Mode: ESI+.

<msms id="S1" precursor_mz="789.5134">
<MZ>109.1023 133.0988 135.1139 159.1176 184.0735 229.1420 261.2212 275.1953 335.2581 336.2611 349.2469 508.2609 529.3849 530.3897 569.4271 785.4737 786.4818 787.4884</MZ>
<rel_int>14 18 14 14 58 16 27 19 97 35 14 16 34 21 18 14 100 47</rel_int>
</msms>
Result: Unknown. Observed at 673 s.

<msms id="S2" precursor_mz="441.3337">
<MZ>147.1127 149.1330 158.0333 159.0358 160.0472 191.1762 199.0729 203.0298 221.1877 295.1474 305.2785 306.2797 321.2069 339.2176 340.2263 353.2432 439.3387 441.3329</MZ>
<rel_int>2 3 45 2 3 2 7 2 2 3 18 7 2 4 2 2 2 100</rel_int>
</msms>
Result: Tentative composition C27H46NaO3+. This scan alone may not settle the call. Confidence 0.74. Observed at 713 s.
Peak assignments: m/z 149.1330 C11H17+; m/z 158.0333 C8H7NaO2+•; m/z 199.0729 C11H12NaO2+; m/z 441.3329 precursor

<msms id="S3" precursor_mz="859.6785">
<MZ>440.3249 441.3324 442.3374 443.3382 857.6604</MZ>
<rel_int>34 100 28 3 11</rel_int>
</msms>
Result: Tentative composition C54H92NaO6+. Class: Steroids and steroid derivatives. Confidence 0.88. Observed at 714 s.
Peak assignments: m/z 440.3249 C27H45NaO3+•; m/z 441.3324 C27H46NaO3+

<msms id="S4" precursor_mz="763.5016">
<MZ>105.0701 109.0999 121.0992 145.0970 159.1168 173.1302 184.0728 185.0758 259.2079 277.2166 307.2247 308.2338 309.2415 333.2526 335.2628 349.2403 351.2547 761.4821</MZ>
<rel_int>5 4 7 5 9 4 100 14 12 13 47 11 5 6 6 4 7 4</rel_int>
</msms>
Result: Fragments with one fitting formula: 159.1168 C12H15+, 145.0970 C6H13N2O2+. Observed at 717 s.

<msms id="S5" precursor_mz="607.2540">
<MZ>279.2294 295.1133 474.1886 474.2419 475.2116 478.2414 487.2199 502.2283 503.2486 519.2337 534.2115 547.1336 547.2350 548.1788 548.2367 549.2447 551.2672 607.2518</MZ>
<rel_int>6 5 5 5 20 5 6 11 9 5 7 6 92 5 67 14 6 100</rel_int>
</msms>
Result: Tentative composition C33H36N4NaO6+. Confidence 0.54. Observed at 672 s.
Peak assignments: m/z 474.2419 C31H33NNaO2+; m/z 502.2283 C27H33N3NaO5+; m/z 519.2337 C30H32N4NaO3+; m/z 547.2350 C33H31N4O4+; m/z 548.1788 C30H27N3NaO6+; m/z 549.2447 C31H34N4NaO4+; m/z 607.2518 precursor

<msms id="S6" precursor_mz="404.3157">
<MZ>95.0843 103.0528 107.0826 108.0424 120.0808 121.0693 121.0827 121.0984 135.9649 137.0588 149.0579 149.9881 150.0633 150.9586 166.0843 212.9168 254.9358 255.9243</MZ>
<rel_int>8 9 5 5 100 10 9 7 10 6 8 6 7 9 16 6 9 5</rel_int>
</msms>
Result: [M+H]+ of C25H41NO3; a weak lead is Phe-C16:0, CCCCCCCCCCCCCCCC(=O)NC(Cc1ccccc1)C(=O)O or something close to it. Class: Carboxylic acids and derivatives. This scan alone may not settle the call. Confidence 0.59. Observed at 688 s.
Peak assignments: m/z 120.0808 C8H10N+; m/z 137.0588 C8H9O2+
Chance of each structure for C25H41NO3 [M+H]+: Phe-C16:0, CCCCCCCCCCCCCCCC(=O)NC(Cc1ccccc1)C(=O)O, p=0.30; something else, p=0.70

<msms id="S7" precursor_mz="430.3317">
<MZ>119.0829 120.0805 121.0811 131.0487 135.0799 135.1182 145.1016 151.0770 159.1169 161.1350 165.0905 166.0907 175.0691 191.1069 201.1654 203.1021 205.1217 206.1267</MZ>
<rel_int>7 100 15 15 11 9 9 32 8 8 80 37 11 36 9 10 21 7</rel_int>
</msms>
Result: Probably FA 18:1 amide of phenylalanine, C27H43NO3, as [M+H]+. Confidence 0.75. Observed at 709 s.
Peak assignments: m/z 120.0805 C8H10N+; m/z 131.0487 C9H7O+; m/z 135.0799 C9H11O+; m/z 145.1016 C11H13+; m/z 159.1169 C12H15+; m/z 165.0905 C10H13O2+; m/z 191.1069 C12H15O2+; m/z 205.1217 C13H17O2+

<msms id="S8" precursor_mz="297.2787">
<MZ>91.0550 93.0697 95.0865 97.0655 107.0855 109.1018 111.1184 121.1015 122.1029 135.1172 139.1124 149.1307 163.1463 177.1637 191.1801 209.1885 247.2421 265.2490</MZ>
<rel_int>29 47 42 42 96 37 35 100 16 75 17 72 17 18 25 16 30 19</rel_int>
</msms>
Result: A weak lead: FA 18:1 methyl ester, C19H36O2, [M+H]+. Confidence 0.56. Observed at 668 s.
Peak assignments: m/z 91.0550 C7H7+; m/z 93.0697 C7H9+; m/z 97.0655 C6H9O+; m/z 107.0855 C8H11+; m/z 109.1018 C8H13+; m/z 121.1015 C9H13+; m/z 135.1172 C10H15+; m/z 139.1124 C9H15O+; m/z 209.1885 C14H25O+; m/z 247.2421 C18H31+

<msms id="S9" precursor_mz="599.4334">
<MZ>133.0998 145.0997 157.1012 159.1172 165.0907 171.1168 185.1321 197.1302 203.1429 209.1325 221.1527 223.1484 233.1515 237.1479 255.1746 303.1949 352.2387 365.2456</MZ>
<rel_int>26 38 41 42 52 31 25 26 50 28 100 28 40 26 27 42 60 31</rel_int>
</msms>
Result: Fragments with one fitting formula: 171.1168 C13H15+, 159.1172 C12H15+, 157.1012 C12H13+. Formula candidates: C37H59O6+ (81% of fragment height). Observed at 688 s.

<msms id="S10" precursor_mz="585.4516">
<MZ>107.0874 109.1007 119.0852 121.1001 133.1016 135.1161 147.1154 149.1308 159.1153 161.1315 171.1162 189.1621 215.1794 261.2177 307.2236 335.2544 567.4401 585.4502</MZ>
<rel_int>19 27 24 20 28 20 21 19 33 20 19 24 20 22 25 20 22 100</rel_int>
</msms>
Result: Ion formula C37H61O5+; adduct and structure open. Observed at 715 s.

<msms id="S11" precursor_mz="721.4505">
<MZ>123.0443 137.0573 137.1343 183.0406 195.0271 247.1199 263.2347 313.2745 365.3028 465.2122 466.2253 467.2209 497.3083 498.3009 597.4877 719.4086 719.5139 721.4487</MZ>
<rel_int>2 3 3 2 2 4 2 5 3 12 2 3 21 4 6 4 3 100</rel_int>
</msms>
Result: Fragments with one fitting formula: 123.0443 C7H7O2+. Observed at 722 s.

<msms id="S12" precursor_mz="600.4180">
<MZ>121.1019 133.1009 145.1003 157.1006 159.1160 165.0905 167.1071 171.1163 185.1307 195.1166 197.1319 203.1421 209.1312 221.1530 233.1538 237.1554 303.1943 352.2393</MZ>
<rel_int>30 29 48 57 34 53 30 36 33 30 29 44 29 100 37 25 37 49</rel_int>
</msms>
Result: Fragments with one fitting formula: 171.1163 C13H15+, 167.1071 C10H15O2+, 159.1160 C12H15+, 157.1006 C12H13+, 145.1003 C11H13+, 133.1009 C10H13+. Observed at 680 s.

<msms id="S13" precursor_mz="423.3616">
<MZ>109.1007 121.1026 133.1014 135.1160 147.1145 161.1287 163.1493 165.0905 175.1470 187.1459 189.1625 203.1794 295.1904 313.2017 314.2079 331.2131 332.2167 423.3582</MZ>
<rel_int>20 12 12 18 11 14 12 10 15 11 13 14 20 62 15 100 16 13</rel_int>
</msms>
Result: Fragments with one fitting formula: 135.1160 C10H15+, 133.1014 C10H13+, 109.1007 C8H13+. Observed at 693 s.

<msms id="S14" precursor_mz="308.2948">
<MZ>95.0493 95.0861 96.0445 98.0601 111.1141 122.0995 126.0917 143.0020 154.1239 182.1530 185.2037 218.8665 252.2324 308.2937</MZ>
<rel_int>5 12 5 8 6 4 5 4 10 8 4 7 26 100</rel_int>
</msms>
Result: Probably FA 16:2 amide of isobutylamine, C20H37NO, as [M+H]+. Confidence 0.71. Observed at 716 s.
Peak assignments: m/z 95.0493 C6H7O+; m/z 95.0861 C7H11+; m/z 96.0445 C5H6NO+; m/z 98.0601 C5H8NO+; m/z 126.0917 C7H12NO+; m/z 182.1530 C11H20NO+; m/z 252.2324 C16H30NO+; m/z 308.2937 precursor

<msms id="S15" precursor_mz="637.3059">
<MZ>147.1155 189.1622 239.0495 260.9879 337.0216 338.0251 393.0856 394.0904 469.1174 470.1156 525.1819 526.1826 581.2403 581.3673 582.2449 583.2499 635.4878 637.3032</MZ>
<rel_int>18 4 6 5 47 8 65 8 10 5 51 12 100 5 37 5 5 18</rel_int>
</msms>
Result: Tentative composition C33H51O8P2+. Confidence 0.58. Observed at 714 s.
Peak assignments: m/z 337.0216 C11H15O8P2+; m/z 393.0856 C15H23O8P2+; m/z 469.1174 C21H27O8P2+; m/z 525.1819 C25H35O8P2+; m/z 581.2403 C29H43O8P2+; m/z 637.3032 precursor
Chance of each structure for C33H50O8P2 [M+H]+: CC(C)(C)c1ccc(OP2(=O)OCC3(CO2)COP(=O)(Oc2ccc(C(C)(C)C)cc2C(C)(C)C)OC3)c(C(C)(C)C)c1, p=0.47; something else, p=0.53

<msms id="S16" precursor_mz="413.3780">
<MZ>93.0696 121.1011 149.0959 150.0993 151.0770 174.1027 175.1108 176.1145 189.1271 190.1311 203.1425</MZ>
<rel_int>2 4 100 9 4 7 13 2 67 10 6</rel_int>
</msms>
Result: [M+H-H2O]+ of C29H50O2; a weak lead is alpha-Tocopherol, Cc1c(C)c2c(c(C)c1O)CCC(C)(CCCC(C)CCCC(C)CCCC(C)C)O2 or something close to it. Class: Prenol lipids. Confidence 0.61. Observed at 659 s.
Peak assignments: m/z 149.0959 C10H13O+; m/z 175.1108 C12H15O+; m/z 189.1271 C13H17O+; m/z 203.1425 C14H19O+
Chance of each structure: alpha-Tocopherol, Cc1c(C)c2c(c(C)c1O)CCC(C)(CCCC(C)CCCC(C)CCCC(C)C)O2 as [M+H-H2O]+, p=0.61; 2,5,7,8-tetramethyl-2-(4,8,12-trimethyltridecyl)chromene, Cc1cc(C)c2c(c1C)OC(C)(CCCC(C)CCCC(C)CCCC(C)C)C=C2 as [M+H]+ (in silico), p=0.04; 2-hexadecyl-2,5,7,8-tetramethyl-3,4-dihydrochromen-6-ol, CCCCCCCCCCCCCCCCC1(C)CCc2c(C)c(O)c(C)c(C)c2O1 as [M+H-H2O]+, p=0.03; Cc1cc(C)c2c(c1C)OC(C)(CCCC(C)CCCC(C)CCCC(C)C)C(O)C2 as [M+H-H2O]+, p=0.03; Cc1c(C)c2c(c(C)c1O)CC(C)(CCCC(C)CCCC(C)CCCC(C)C)OC2 as [M+H-H2O]+, p=0.03; something else, p=0.26

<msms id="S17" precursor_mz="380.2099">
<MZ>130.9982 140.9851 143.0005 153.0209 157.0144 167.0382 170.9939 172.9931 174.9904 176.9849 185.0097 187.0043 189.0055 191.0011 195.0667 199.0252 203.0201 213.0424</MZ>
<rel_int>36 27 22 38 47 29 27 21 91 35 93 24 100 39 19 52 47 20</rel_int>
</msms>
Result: Reads as metal adduct ion. Confidence 0.60. Observed at 710 s.

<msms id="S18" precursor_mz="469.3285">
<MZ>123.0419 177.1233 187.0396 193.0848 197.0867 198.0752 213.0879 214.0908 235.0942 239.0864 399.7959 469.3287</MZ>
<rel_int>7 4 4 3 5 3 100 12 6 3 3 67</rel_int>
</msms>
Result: Tentative composition C28H46NaO4+. Another ion of the same compound would help confirm this. Confidence 0.89. Observed at 710 s.
Peak assignments: m/z 123.0419 C5H8NaO2+; m/z 213.0879 C12H14NaO2+; m/z 235.0942 C11H16NaO4+; m/z 469.3287 precursor

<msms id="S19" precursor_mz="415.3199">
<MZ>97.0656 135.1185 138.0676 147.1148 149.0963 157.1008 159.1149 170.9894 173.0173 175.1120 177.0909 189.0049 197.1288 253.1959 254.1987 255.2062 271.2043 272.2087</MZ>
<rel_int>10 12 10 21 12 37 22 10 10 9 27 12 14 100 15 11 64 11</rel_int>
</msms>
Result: Likely formula C27H42O3 ([M+H]+, ion C27H43O3+). Confidence 0.78. Observed at 720 s.
Peak assignments: m/z 97.0656 C6H9O+; m/z 138.0676 C8H10O2+•; m/z 149.0963 C10H13O+; m/z 157.1008 C12H13+; m/z 175.1120 C12H15O+; m/z 177.0909 C11H13O2+; m/z 253.1959 C19H25+; m/z 271.2043 C19H27O+
Chance of each structure for C27H42O3 [M+H]+: Pseudodiosgenin, CC1=C(CCC(C)CO)OC2CC3C4CC=C5CC(O)CCC5(C)C4CCC3(C)C12, p=0.10; 3beta-HYDROXYISOALLOSPIROST-9(11)-ENE, CC1CCC2(OC1)OC1CC3C4CCC5CC(O)CCC5(C)C4=CCC3(C)C1C2C, p=0.05; diosgenin, CC1CCC2(OC1)OC1CC3C4CC=C5CC(O)CCC5(C)C4CCC3(C)C1C2C, p=0.05; something else, p=0.80

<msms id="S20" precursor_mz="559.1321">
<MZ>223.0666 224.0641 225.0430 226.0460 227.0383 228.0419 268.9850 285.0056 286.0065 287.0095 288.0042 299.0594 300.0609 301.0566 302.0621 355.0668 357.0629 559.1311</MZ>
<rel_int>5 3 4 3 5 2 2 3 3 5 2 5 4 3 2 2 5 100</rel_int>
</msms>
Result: Reads as siloxane background ion. This scan alone may not settle the call. Confidence 0.93. Observed at 729 s.

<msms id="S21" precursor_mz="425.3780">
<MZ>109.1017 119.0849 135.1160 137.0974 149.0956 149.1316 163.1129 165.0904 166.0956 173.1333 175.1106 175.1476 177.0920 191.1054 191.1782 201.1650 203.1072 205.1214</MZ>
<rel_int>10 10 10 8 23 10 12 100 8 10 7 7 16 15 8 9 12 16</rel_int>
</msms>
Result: Ion formula C30H49O+; adduct and structure open. Another ion of the same compound would help confirm this. Much of the strong signal is not assigned to this ion. Observed at 707 s.

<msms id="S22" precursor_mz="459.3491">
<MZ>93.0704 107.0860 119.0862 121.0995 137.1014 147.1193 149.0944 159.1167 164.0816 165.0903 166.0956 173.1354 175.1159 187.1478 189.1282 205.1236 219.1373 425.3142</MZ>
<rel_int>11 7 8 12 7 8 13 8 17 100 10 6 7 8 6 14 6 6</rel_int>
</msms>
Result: Likely formula C29H46O4 ([M+H]+, ion C29H47O4+). Class: Prenol lipids. This scan alone may not settle the call. Confidence 0.76. Observed at 675 s.
Peak assignments: m/z 93.0704 C7H9+; m/z 107.0860 C8H11+; m/z 119.0862 C9H11+; m/z 159.1167 C12H15+; m/z 165.0903 C10H13O2+; m/z 187.1478 C14H19+; m/z 219.1373 C14H19O2+

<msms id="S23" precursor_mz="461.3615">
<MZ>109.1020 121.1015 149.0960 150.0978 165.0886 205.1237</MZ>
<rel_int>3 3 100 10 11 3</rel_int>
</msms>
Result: Tentative composition C29H49O4+. This scan alone may not settle the call. Confidence 0.57. Observed at 687 s.
Peak assignments: m/z 149.0960 C10H13O+
Chance of each structure for C29H48O4 [M+H]+: 13'-carboxy-alpha-tocopherol, Cc1c(C)c2c(c(C)c1O)CCC(C)(CCCC(C)CCCC(C)CCCC(C)C(=O)O)O2, p=0.14; Cc1c(C)c2c(c(C)c1O)CC1(OO1)C(C)(CCCC(C)CCCC(C)CCCC(C)C)O2, p=0.03; something else, p=0.83

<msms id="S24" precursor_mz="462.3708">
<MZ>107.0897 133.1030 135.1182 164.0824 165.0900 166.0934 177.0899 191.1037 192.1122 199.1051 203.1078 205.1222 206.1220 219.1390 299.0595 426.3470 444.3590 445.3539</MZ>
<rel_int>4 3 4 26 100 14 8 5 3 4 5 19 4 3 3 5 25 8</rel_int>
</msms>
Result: Precursor loses H2O to 444.3590. Formula candidates: C25H53NO4P+ (56% of fragment height); C27H48N3O3+ (56% of fragment height). Top candidate: [M+H]+ of C25H52NO4P. Observed at 672 s.

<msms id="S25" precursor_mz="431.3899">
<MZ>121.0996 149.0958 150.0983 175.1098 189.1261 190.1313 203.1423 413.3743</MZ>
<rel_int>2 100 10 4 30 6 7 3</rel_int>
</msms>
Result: Tentative composition C29H51O2+. Another ion of the same compound would help confirm this. Confidence 0.60. Observed at 659 s.
Peak assignments: m/z 149.0958 C10H13O+; m/z 189.1261 C13H17O+; m/z 203.1423 C14H19O+

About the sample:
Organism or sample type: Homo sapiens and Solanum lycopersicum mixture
Instrument: maXis
Preparation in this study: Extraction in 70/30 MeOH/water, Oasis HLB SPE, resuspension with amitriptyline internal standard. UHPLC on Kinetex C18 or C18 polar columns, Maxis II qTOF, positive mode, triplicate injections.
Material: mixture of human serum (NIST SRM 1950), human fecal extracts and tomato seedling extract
Serum percent: 0
Extract: 70/30 methanol/water, SPE Oasis HLB
Title: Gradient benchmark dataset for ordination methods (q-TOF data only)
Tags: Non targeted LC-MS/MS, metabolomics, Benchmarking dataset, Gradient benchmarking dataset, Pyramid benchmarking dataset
